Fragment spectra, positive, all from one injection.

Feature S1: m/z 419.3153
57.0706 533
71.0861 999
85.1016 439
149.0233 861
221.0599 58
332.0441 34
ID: C26H43O4+; most likely C26H42O4 as [M+H]+. No structure assigned. Class: Benzene and substituted derivatives. It comes off at 15.9 min.
Candidates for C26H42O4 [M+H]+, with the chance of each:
  30% Diisononyl phthalate, CC(C)CCCCCCOC(=O)c1ccccc1C(=O)OCCCCCCC(C)C
  5% Bis(3,5,5-trimethylhexyl) phthalate, CC(CCOC(=O)c1ccccc1C(=O)OCCC(C)CC(C)(C)C)CC(C)(C)C
  3% bis(2,4-dimethylheptyl) benzene-1,2-dicarboxylate, CCCC(C)CC(C)COC(=O)c1ccccc1C(=O)OCC(C)CC(C)CCC
  62% other
Peaks:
  149.0233: C8H5O3+
  85.1016: C6H13+
  71.0861: C5H11+
  57.0706: C4H9+

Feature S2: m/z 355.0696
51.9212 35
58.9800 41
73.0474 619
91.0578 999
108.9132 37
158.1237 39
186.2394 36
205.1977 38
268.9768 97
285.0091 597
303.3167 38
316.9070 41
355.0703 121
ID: Likely siloxane background ion. It comes off at 15.9 min.

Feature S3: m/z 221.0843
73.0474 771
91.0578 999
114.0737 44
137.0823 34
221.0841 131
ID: Likely metal adduct ion. It comes off at 16.0 min.

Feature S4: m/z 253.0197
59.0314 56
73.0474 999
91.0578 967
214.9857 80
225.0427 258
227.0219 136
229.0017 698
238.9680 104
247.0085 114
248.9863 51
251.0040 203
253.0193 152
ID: Probably not a sample metabolite as such: iron adduct ion, FeC7H17O4S+. It comes off at 16.0 min.

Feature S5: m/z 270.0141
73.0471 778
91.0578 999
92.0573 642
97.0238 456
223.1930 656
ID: Likely siloxane background ion. This scan alone may not settle the call. It comes off at 16.0 min.

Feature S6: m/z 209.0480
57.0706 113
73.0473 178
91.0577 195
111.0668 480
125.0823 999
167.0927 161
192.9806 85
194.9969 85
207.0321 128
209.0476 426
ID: Low-mass fragments fit 111.0668 C4H7N4+. It comes off at 16.0 min.

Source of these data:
Sample origin: Alaria esculenta
Instrument: Q Exactive HF
Preparation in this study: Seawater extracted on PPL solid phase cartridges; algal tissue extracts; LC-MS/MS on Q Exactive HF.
This injection: setting: kelp forest site 2; material: algal tissue extract
Data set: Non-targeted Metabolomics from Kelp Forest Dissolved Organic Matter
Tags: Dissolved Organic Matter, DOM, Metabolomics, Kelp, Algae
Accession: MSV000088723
